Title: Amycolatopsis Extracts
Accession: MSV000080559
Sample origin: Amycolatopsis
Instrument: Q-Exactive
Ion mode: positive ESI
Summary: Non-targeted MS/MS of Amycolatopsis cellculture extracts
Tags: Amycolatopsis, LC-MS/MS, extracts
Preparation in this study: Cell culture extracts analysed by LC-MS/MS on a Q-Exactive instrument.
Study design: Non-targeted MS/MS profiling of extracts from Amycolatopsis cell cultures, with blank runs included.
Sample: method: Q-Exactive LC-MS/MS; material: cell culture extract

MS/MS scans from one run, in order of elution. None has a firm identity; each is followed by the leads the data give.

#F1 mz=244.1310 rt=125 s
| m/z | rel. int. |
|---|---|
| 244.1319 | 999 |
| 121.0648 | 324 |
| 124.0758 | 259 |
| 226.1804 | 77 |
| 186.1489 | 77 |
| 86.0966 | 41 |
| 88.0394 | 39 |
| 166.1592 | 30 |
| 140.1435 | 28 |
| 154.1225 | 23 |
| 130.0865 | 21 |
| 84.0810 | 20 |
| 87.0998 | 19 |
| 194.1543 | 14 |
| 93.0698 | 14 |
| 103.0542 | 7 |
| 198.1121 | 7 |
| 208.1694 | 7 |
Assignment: Tentative composition C13H19NNaO2+.
Peak assignments: 84.0810 = C5H10N+; 86.0966 = C5H12N+; 88.0394 = C3H6NO2+; 93.0698 = C7H9+; 121.0648 = C8H9O+; 124.0758 = C7H10NO+; 130.0865 = C6H12NO2+; 140.1435 = C9H18N+; 154.1225 = C9H16NO+ (loss of C4H3NaO); 244.1319 = C13H19NNaO2+ (precursor)

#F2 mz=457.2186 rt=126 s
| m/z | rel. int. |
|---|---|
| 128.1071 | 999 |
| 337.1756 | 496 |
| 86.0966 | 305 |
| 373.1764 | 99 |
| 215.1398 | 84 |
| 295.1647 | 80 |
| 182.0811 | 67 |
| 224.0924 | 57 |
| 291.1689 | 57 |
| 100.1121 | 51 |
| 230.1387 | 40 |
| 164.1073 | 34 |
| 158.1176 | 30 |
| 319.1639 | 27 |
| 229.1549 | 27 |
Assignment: Tentative composition C21H33N2O9+.
Peak assignments: 86.0966 = C5H12N+; 100.1121 = C6H14N+; 128.1071 = C7H14NO+; 182.0811 = C9H12NO3+; 215.1398 = C10H19N2O3+; 224.0924 = C11H14NO4+; 230.1387 = C11H20NO4+; 291.1689 = C16H23N2O3+; 295.1647 = C15H23N2O4+; 337.1756 = C17H25N2O5+; 373.1764 = C20H25N2O5+ (loss of CH8O4)

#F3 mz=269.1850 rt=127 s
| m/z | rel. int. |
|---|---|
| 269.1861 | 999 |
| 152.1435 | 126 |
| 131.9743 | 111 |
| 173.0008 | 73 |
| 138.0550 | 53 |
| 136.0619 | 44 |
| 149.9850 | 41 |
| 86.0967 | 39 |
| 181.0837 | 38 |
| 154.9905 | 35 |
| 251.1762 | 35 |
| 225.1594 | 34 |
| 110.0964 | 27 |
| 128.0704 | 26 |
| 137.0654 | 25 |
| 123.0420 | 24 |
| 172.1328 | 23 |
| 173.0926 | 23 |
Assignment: Fragments with one fitting formula: 152.1435 C10H18N+, 110.0964 C7H12N+, 86.0967 C5H12N+. Possible markers: 86.0967 (leucine or isoleucine immonium). No confident formula. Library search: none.
